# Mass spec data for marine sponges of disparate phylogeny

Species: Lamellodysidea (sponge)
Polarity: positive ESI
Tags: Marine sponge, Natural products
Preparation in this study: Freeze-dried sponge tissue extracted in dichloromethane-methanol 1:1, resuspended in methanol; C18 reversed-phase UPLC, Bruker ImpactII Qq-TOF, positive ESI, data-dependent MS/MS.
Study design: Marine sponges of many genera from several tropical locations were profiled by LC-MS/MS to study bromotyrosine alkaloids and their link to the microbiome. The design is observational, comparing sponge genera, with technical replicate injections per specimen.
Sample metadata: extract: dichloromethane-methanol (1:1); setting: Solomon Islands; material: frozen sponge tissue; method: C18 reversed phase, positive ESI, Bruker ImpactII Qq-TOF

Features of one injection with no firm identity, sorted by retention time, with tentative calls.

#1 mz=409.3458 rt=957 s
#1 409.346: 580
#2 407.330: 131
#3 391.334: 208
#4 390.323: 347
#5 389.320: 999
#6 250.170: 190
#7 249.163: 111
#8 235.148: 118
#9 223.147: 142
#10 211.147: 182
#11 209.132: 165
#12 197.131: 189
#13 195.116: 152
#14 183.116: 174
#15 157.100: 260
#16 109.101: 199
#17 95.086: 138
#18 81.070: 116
Tentative composition C29H45O+. This scan alone may not settle the call.
Peaks:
  81.070 = C6H9+
  95.086 = C7H11+
  109.101 = C8H13+
  157.100 = C12H13+
  183.116 = C14H15+
  195.116 = C15H15+
  197.131 = C15H17+
  209.132 = C16H17+
  211.147 = C16H19+
  223.147 = C17H19+
  250.170 = C19H22+•
  391.334 = C29H43+ (H2O lost)
  409.346 = C29H45O+ precursor

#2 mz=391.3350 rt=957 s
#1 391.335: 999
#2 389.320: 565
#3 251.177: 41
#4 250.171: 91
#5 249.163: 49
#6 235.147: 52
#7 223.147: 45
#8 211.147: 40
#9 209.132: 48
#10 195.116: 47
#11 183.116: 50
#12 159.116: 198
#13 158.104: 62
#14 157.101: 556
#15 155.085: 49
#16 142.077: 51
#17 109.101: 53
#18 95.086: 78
Tentative composition C29H43+. Another ion of the same compound would help confirm this.
Peaks:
  95.086 = C7H11+
  109.101 = C8H13+
  155.085 = C12H11+
  157.101 = C12H13+
  159.116 = C12H15+
  183.116 = C14H15+
  195.116 = C15H15+
  209.132 = C16H17+
  211.147 = C16H19+
  223.147 = C17H19+
  235.147 = C18H19+
  249.163 = C19H21+
  250.171 = C19H22+•
  391.335 = C29H43+ precursor

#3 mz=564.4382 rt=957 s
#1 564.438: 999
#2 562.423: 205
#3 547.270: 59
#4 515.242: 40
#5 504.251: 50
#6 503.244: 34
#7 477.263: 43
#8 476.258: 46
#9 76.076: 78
The ion is C30H63NO6P+. This scan alone may not settle the call.

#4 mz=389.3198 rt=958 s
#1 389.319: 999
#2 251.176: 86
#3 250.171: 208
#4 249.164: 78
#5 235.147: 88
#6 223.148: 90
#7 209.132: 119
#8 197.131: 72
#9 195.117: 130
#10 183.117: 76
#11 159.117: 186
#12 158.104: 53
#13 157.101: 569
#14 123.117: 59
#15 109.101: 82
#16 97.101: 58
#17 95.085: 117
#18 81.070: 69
Tentative composition C29H41+.
Peaks:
  81.070 = C6H9+
  95.085 = C7H11+
  97.101 = C7H13+
  109.101 = C8H13+
  123.117 = C9H15+
  157.101 = C12H13+
  159.117 = C12H15+
  183.117 = C14H15+
  195.117 = C15H15+
  197.131 = C15H17+
  209.132 = C16H17+
  223.148 = C17H19+
  249.164 = C19H21+
  250.171 = C19H22+•
  389.319 = C29H41+ precursor

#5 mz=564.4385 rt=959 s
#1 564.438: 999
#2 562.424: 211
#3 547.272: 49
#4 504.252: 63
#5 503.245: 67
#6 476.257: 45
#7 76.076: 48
Tentative composition C30H63NO6P+. This scan alone may not settle the call.

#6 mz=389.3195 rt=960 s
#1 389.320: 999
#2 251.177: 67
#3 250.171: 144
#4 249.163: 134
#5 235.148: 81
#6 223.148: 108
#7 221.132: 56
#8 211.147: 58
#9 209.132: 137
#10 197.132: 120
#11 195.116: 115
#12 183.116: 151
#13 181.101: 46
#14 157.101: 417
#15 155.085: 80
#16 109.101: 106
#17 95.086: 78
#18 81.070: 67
Tentative composition C29H41+. Another ion of the same compound would help confirm this.
Peaks:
  81.070 = C6H9+
  95.086 = C7H11+
  109.101 = C8H13+
  155.085 = C12H11+
  157.101 = C12H13+
  181.101 = C14H13+
  183.116 = C14H15+
  195.116 = C15H15+
  197.132 = C15H17+
  209.132 = C16H17+
  221.132 = C17H17+
  223.148 = C17H19+
  235.148 = C18H19+
  249.163 = C19H21+
  250.171 = C19H22+•
  389.320 = C29H41+ precursor

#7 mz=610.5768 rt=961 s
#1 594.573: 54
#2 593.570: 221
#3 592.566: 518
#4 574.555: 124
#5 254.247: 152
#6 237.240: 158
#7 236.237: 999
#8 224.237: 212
A weak lead: Cer 38:1;O3, C38H75NO4, [M+H]+.
Peaks:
  224.237 = C15H30N+
  236.237 = C16H30N+
  254.247 = C16H32NO+
  574.555 = C38H72NO2+ (2 H2O lost)
  592.566 = C38H74NO3+ (H2O lost)

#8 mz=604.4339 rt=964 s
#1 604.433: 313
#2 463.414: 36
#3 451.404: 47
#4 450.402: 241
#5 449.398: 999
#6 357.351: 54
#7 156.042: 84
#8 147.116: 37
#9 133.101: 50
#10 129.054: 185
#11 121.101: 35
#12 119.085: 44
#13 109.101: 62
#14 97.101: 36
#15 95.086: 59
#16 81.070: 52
Tentative composition C32H63NO7P+. Likely class: Glycerophospholipids.
Peaks:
  81.070 = C6H9+
  95.086 = C7H11+
  109.101 = C8H13+
  119.085 = C9H11+
  129.054 = C6H9O3+
  133.101 = C10H13+
  156.042 = C3H11NO4P+
  357.351 = C26H45+
  449.398 = C29H53O3+
  604.433 = C32H63NO7P+ precursor
